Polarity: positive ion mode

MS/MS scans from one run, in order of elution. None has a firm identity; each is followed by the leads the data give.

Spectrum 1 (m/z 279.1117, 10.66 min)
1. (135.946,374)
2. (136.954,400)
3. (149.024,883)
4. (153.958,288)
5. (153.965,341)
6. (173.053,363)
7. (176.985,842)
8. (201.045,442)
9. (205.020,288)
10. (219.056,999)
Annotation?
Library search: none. No formula scored well.

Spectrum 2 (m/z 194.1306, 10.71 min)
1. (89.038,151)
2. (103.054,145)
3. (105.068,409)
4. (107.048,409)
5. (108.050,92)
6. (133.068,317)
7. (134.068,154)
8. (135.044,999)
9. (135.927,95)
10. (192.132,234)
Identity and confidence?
Composition C10H16N3O+; not identified further. This scan alone may not settle the call.

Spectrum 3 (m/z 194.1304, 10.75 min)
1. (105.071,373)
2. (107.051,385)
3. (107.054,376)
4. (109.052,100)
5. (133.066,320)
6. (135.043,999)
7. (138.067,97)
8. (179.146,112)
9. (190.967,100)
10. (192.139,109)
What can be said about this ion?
Composition C10H16N3O+; not identified further. This scan alone may not settle the call.
